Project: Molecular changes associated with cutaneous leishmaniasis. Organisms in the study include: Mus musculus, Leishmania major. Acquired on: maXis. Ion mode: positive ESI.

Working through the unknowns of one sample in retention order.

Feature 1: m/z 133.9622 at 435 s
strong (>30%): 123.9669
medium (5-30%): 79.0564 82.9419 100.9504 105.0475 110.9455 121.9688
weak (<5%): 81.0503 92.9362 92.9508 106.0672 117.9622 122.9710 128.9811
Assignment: Reads as inorganic or metal-containing ion.

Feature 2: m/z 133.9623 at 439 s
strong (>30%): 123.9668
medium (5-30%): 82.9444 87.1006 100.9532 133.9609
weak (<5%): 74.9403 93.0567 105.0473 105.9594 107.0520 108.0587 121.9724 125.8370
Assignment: Reads as inorganic or metal-containing ion.

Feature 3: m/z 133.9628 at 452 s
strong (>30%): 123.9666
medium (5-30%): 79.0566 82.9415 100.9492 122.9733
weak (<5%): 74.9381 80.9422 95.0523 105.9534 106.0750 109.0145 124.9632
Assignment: Reads as inorganic or metal-containing ion.

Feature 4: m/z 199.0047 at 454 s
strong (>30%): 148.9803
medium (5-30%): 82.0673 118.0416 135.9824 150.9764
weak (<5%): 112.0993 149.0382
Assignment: Reads as inorganic or metal-containing ion. A better scan would help confirm this.

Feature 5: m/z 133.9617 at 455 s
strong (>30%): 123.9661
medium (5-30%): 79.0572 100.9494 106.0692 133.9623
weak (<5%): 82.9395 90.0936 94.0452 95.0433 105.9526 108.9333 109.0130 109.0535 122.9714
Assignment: Reads as inorganic or metal-containing ion.

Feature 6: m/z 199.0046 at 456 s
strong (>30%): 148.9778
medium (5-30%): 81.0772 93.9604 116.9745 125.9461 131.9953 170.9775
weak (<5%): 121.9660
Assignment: Reads as inorganic or metal-containing ion. A better scan would help confirm this.

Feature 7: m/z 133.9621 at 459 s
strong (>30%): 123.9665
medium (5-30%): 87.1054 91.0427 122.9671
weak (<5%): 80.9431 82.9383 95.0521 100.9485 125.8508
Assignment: Reads as inorganic or metal-containing ion.

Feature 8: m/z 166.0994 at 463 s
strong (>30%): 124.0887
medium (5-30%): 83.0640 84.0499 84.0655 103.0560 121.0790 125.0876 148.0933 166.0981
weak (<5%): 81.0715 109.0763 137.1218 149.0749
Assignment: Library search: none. Candidate ion formulas, none certain: C8H12N3O+, score 0.35. Mass differences fit C2H2O to 124.0887.

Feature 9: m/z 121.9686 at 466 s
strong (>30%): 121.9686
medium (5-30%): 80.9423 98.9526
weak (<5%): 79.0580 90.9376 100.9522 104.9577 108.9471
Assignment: Reads as inorganic or metal-containing ion.

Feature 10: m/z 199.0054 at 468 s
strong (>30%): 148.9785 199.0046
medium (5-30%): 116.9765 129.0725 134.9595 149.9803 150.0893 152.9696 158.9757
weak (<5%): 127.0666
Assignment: Reads as inorganic or metal-containing ion.

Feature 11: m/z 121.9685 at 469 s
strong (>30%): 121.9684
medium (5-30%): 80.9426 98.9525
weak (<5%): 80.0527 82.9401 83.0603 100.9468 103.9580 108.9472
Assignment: Reads as inorganic or metal-containing ion.

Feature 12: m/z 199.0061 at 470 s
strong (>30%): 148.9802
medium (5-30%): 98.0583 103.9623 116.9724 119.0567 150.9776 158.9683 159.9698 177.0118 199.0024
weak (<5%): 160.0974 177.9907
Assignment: Reads as inorganic or metal-containing ion.

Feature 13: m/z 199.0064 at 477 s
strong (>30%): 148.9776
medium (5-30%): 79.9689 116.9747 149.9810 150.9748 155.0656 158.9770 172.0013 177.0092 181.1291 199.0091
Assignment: Reads as inorganic or metal-containing ion.

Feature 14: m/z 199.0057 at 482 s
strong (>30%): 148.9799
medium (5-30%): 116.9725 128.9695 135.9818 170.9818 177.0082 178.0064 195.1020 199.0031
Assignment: Reads as inorganic or metal-containing ion. A better scan would help confirm this.

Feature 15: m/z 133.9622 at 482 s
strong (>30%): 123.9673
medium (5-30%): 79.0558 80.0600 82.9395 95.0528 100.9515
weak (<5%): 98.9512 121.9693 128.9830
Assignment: Reads as inorganic or metal-containing ion.

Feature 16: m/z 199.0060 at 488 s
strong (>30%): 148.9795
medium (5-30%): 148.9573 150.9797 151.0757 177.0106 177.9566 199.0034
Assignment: Reads as inorganic or metal-containing ion.

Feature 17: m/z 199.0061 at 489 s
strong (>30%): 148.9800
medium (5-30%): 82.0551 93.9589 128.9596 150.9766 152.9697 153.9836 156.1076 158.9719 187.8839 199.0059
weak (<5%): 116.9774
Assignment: Reads as inorganic or metal-containing ion.

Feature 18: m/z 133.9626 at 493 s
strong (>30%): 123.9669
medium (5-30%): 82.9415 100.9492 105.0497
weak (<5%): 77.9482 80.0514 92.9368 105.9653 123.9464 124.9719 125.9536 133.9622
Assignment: Reads as inorganic or metal-containing ion.

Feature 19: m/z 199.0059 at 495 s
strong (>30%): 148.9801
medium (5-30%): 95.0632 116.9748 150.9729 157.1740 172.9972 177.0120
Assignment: Reads as inorganic or metal-containing ion. A better scan would help confirm this.

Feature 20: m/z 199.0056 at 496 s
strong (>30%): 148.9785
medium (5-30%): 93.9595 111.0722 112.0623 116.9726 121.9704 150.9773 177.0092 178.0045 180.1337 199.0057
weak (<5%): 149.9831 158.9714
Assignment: Reads as inorganic or metal-containing ion.

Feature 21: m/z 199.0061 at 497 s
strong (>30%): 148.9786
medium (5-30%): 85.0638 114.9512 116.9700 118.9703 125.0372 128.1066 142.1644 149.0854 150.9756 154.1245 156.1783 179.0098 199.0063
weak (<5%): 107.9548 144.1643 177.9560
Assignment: Reads as inorganic or metal-containing ion. A better scan would help confirm this.

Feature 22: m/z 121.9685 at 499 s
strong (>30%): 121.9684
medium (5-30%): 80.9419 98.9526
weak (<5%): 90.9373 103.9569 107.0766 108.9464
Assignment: Reads as inorganic or metal-containing ion.

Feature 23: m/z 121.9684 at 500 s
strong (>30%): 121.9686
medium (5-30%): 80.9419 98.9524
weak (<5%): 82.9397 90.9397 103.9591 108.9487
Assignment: Reads as inorganic or metal-containing ion.

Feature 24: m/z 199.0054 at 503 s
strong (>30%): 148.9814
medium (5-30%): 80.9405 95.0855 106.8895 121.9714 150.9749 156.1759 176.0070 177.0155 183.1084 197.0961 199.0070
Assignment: Reads as inorganic or metal-containing ion. A better scan would help confirm this.

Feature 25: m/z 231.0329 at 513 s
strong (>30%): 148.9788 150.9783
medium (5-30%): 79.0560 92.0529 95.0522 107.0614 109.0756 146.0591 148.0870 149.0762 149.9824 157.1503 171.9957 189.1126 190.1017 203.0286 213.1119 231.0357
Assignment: Likely iron adduct ion: FeC6H13N3O3+. A better scan would help confirm this.
